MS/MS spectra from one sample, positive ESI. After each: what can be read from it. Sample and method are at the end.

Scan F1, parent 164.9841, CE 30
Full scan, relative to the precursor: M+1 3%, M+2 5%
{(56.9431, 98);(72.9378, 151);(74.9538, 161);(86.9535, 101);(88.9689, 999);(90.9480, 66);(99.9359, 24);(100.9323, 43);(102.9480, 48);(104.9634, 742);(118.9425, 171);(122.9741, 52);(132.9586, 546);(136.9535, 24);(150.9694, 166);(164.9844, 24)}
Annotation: Reads as inorganic or metal-containing ion. It comes off at 1124 s.

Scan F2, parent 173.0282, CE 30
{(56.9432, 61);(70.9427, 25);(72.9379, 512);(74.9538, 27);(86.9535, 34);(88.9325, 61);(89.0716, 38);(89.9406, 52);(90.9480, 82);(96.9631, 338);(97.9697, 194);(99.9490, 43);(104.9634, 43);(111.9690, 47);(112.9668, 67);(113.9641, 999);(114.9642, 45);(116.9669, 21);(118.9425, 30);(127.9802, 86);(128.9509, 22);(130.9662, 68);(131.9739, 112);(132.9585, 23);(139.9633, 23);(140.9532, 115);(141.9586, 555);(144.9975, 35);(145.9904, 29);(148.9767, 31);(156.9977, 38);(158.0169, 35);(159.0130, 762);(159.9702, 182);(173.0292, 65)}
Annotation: Reads as inorganic or metal-containing ion. It comes off at 1124 s.

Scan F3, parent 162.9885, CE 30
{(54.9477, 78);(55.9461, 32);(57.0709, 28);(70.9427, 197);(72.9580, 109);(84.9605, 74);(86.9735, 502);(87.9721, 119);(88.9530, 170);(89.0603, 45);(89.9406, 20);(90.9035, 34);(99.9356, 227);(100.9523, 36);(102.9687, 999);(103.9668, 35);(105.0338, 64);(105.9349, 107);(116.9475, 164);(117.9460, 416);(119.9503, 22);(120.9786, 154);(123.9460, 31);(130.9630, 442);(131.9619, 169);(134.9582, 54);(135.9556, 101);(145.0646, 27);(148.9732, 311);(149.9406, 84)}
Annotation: Reads as inorganic or metal-containing ion. It comes off at 1123 s.

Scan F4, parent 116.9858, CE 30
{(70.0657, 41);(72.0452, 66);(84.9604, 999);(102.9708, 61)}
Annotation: Reads as inorganic or metal-containing ion. It comes off at 1125 s.

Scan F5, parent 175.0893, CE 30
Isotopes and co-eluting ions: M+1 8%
{(56.9431, 26);(72.9379, 144);(73.9385, 37);(74.9385, 42);(84.9605, 22);(88.0222, 999) "C3H6NS+ (C4H9NO lost)";(90.9482, 38);(97.9696, 25);(98.9602, 358);(99.9611, 42);(106.9641, 21);(113.9642, 203);(114.9559, 347);(115.9643, 160);(116.9718, 168);(117.9801, 278);(127.9801, 21);(128.9342, 20);(130.0326, 900) "C5H8NOS+ (C2H7N lost)";(130.9874, 28);(131.9742, 35);(132.0803, 38);(132.9671, 107);(133.9750, 44);(141.9586, 71);(142.9487, 95);(143.9591, 74);(160.0135, 32);(161.0090, 92);(161.9695, 79);(175.0898, 137) "C7H15N2OS+ (precursor)"}
Annotation: [M+H]+ of C7H14N2OS; best candidate, uncertain: N,N-dimethylmorpholine-4-carbothioamide, CN(C)C(=S)N1CCOCC1. This scan alone may not settle the call. It comes off at 1124 s.
Chance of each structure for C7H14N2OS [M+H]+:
N,N-dimethylmorpholine-4-carbothioamide, CN(C)C(=S)N1CCOCC1 60%
something else 40%

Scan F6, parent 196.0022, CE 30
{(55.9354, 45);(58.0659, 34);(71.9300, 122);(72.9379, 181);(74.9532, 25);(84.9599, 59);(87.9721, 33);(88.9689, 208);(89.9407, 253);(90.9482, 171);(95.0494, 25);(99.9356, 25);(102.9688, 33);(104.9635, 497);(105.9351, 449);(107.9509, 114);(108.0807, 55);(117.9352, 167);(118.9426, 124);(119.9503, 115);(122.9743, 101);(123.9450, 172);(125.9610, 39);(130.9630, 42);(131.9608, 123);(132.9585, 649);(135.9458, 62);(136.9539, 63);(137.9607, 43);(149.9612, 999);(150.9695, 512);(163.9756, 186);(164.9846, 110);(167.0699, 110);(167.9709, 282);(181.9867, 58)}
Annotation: Reads as inorganic or metal-containing ion. It comes off at 1125 s.

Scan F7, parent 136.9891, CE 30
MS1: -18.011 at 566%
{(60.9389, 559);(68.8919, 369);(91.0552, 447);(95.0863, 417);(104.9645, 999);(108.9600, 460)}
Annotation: Reads as inorganic or metal-containing ion. It comes off at 1126 s.

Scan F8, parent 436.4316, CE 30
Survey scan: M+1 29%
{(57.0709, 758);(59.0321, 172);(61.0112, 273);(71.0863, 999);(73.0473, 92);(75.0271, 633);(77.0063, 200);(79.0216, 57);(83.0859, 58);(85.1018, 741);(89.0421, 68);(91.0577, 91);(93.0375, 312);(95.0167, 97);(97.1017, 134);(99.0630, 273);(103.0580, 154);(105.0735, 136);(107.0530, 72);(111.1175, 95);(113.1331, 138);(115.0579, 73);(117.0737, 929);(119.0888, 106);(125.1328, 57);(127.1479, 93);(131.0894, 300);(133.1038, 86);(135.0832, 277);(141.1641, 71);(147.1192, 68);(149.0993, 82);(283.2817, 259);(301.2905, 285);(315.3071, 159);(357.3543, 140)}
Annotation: Low-mass fragments fit 141.1641 C10H21+, 125.1328 C9H17+, 113.1331 C8H17+, 111.1175 C8H15+, 97.1017 C7H13+, 85.1018 C6H13+, 83.0859 C6H11+, 71.0863 C5H11+. Formula: undetermined. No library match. It comes off at 1125 s.

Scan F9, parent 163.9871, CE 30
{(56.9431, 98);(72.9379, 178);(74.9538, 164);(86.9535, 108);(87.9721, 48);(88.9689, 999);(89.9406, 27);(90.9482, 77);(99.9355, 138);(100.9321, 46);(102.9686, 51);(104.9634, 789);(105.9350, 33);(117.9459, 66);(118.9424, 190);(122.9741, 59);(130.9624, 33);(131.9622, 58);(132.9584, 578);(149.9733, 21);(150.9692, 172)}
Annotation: Reads as inorganic or metal-containing ion. It comes off at 1123 s.

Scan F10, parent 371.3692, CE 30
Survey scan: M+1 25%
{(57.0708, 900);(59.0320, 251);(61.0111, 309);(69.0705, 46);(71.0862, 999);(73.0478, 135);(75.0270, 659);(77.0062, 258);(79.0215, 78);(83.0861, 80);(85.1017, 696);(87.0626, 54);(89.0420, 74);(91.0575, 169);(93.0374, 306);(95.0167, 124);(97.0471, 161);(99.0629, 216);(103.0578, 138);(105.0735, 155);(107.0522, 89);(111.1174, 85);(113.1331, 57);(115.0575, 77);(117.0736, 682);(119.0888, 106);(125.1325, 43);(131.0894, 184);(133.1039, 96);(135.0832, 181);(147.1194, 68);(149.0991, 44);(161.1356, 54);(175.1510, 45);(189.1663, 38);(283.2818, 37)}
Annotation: Low-mass fragments fit 113.1331 C8H17+, 111.1174 C8H15+, 85.1017 C6H13+, 83.0861 C6H11+, 71.0862 C5H11+. Formula: undetermined. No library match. It comes off at 1123 s.

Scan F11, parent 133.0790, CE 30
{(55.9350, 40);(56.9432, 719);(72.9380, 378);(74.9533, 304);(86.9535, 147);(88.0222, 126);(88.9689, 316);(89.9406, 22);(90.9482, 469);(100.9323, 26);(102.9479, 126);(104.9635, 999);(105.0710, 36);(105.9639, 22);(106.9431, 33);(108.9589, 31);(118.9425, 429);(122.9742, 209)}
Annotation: Reads as inorganic or metal-containing ion. The spectrum may be mixed. It comes off at 1125 s.

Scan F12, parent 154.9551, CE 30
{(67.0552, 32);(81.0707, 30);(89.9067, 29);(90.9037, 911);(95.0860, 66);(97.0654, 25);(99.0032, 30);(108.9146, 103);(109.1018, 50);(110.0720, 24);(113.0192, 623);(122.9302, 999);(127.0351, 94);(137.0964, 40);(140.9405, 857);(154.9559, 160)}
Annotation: Mass differences fit CH4O to 122.9302, C2H6O to 108.9146. Formula: undetermined. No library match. It comes off at 1125 s.

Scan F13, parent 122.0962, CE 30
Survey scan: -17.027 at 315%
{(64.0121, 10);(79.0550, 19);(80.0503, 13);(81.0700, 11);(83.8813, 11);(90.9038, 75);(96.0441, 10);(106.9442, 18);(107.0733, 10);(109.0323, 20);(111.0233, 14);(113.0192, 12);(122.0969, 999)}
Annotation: C8H12N+; most likely C8H11N as [M+H]+. No structure assigned. It comes off at 1124 s.

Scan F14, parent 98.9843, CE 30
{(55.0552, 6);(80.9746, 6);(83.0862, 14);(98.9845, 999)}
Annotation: Ion formula C2H4KO2+; adduct and structure open. Possibly formed in the source. It comes off at 1124 s.

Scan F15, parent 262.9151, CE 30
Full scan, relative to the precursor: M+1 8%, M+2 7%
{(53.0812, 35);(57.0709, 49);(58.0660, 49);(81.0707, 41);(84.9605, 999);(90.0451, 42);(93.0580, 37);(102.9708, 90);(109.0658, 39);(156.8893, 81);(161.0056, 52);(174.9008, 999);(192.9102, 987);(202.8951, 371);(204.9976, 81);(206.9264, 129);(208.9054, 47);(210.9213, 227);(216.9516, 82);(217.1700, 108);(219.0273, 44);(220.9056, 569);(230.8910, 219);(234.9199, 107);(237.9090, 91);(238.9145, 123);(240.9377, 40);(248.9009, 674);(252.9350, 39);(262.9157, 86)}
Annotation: Reads as inorganic or metal-containing ion. It comes off at 1124 s.

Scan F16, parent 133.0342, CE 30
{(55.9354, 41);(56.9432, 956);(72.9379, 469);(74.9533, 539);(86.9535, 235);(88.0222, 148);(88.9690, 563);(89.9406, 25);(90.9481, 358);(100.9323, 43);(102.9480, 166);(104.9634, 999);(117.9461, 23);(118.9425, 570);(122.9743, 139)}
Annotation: Reads as inorganic or metal-containing ion. It comes off at 1125 s.

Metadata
Organism: Homo sapiens
Instrument: Agilent 6545 QTOF
Material: breast cancer cells
Extract: 80% methanol
Strain: MDA-MB-231
Genotype: KDM2B knockdown (shKDM2B)
This injection: chromatography: Reversed phase; Agilent InfityLab Poroshell 120 SB-C18 (100 x 2.1mm, 2.7um)
Data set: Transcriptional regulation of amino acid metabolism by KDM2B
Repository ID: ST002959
